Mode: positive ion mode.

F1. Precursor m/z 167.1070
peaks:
  167.1068: 514  # C10H15O2+ precursor
  151.0246: 124
  149.9614: 199
  149.1330: 135
  149.0966: 235  # C10H13O+ (H2O lost)
  149.0595: 88
  149.0453: 577
  149.0250: 125
  139.0757: 214  # C8H11O2+ (C2H4 lost)
  131.0858: 76  # C10H11+ (2 H2O lost)
  125.0966: 130  # C8H13O+ (C2H2O lost)
  125.0602: 141  # C7H9O2+ (C3H6 lost)
  123.0807: 95
  121.9666: 101
  121.1016: 361  # C9H13+ (CH2O2 lost)
  121.0654: 165  # C8H9O+ (C2H6O lost)
  111.0810: 86  # C7H11O+ (C3H4O lost)
  111.0450: 83  # C6H7O2+ (C4H8 lost)
  109.0653: 231  # C7H9O+ (C3H6O lost)
  107.0861: 435  # C8H11+ (C2H4O2 lost)
  105.0341: 87  # C7H5O+ (C3H10O lost)
  97.0654: 99  # C6H9O+ (C4H6O lost)
  95.0863: 79  # C7H11+ (C3H4O2 lost)
  93.0706: 224  # C7H9+ (C3H6O2 lost)
  84.9604: 999
  81.0707: 109  # C6H9+ (C4H6O2 lost)
  79.0550: 168  # C6H7+ (C4H8O2 lost)
  69.0707: 77  # C5H9+ (C5H6O2 lost)
What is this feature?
Likely formula C10H14O2 ([M+H]+, ion C10H15O2+). It comes off at 523 s.

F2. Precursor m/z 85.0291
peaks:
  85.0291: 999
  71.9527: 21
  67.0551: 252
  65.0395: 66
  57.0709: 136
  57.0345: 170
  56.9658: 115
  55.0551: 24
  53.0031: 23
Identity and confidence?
Likely formula C4H4O2 ([M+H]+, ion C4H5O2+). It comes off at 529 s.

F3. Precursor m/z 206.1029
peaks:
  189.0759: 239
  187.9178: 64
  171.1023: 344
  171.0656: 533  # C8H11O4+ (H2O + NH3 lost)
  161.0814: 246  # C7H13O4+ (CH3NO lost)
  153.0910: 324
  153.0552: 265  # C8H9O3+ (2 H2O + NH3 lost)
  150.0273: 65
  149.0233: 135
  143.0706: 306  # C7H11O3+ (CH5NO2 lost)
  125.0963: 51
  125.0603: 451  # C7H9O2+ (CH7NO3 lost)
  115.0757: 59  # C6H11O2+ (C2H5NO3 lost)
  111.0810: 999  # C7H11O+ (CH5NO4 lost)
  111.0446: 224  # C6H7O2+ (C2H9NO3 lost)
  109.1018: 109
  109.0650: 54  # C7H9O+ (CH7NO4 lost)
  107.0859: 112
  103.0397: 168  # C4H7O3+ (C4H9NO2 lost)
  97.0654: 207  # C6H9O+ (C2H7NO4 lost)
  95.0862: 53  # C7H11+ (CH5NO5 lost)
  93.0704: 279  # C7H9+ (CH7NO5 lost)
  88.0480: 110
  88.0400: 111
  87.0447: 639  # C4H7O2+ (C4H9NO3 lost)
  83.0861: 140  # C6H11+ (C2H5NO5 lost)
  83.0499: 142  # C5H7O+ (C3H9NO4 lost)
  55.0551: 57  # C4H7+ (C4H9NO5 lost)
Annotation?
Likely formula C8H12O5 ([M+NH4]+, ion C8H16NO5+). It comes off at 526 s.

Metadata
Source given for the study: C57BL/6
MS platform: Q-Exactive
Preparation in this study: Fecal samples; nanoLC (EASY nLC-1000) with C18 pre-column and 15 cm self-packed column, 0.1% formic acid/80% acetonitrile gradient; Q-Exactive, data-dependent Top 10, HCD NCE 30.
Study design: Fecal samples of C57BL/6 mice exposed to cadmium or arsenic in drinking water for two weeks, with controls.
This injection: method: nanoLC Q-Exactive positive DDA
Dataset: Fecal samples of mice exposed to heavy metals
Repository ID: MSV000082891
